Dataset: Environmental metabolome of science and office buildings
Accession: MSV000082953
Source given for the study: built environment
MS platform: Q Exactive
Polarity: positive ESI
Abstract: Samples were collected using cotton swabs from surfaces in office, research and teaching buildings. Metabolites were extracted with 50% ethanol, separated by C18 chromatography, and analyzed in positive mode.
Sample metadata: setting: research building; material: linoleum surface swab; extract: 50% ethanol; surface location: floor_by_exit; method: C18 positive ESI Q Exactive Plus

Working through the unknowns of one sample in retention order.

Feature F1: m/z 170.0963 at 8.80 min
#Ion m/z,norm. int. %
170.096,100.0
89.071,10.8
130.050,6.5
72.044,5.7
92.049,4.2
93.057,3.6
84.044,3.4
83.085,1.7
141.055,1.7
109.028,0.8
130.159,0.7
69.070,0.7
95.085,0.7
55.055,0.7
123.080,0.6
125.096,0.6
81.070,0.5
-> Ion formula C12H12N+; adduct and structure open.

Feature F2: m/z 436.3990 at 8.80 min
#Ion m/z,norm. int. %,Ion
89.060,100.0,
71.086,44.7,C5H11+
57.070,44.3,C4H9+
133.086,40.2,
419.373,38.2,C24H51O5+ loss of NH3
195.123,36.6,C8H19O5+
85.101,35.1,C6H13+
177.112,11.4,
59.049,10.1,C3H7O+
107.070,9.0,C4H11O3+
420.376,7.8,
130.086,6.9,
151.096,5.6,C6H15O4+
97.101,5.1,C7H13+
117.091,5.1,C6H13O2+
83.085,4.9,C6H11+
99.117,4.7,C7H15+
69.070,3.7,
113.132,3.6,
73.065,3.3,
95.086,2.9,
285.278,2.8,
227.236,2.8,
313.309,2.6,
109.101,2.4,
196.126,2.4,
134.089,2.0,
111.117,2.0,
90.063,2.0,
210.185,1.9,
87.044,1.8,
127.148,1.8,
169.195,1.7,
81.070,1.7,
55.055,1.6,
-> Tentatively 2-[2-[2-(2-hexadecoxyethoxy)ethoxy]ethoxy]ethanol, CCCCCCCCCCCCCCCCOCCOCCOCCOCCO or a related isomer (C24H50O5, [M+NH4]+). Class: Organooxygen compounds. Estimated probability 0.52.
Structure candidates for C24H50O5 [M+NH4]+, most likely first: 2-[2-[2-(2-hexadecoxyethoxy)ethoxy]ethoxy]ethanol, CCCCCCCCCCCCCCCCOCCOCCOCCOCCO, p=0.41 | other, p=0.59

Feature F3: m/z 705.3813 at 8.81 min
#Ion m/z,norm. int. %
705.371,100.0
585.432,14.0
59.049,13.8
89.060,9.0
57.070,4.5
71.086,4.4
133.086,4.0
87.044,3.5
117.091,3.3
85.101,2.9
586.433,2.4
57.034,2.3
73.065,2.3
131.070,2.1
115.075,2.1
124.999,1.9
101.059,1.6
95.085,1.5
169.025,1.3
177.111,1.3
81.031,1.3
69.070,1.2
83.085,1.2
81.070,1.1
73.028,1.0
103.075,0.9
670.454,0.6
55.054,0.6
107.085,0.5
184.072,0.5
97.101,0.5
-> Fragments with one fitting formula: 169.025 C6H5N2O4+, 133.086 C6H13O3+, 131.070 C6H11O3+, 117.091 C6H13O2+, 103.075 C5H11O2+, 95.085 C7H11+, 89.060 C4H9O2+, 87.044 C4H7O2+, 85.101 C6H13+, 83.085 C6H11+, 81.070 C6H9+, 73.065 C4H9O+, 73.028 C3H5O2+, 71.086 C5H11+, 69.070 C5H9+, 59.049 C3H7O+, 57.070 C4H9+, 57.034 C3H5O+. No confident formula. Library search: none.
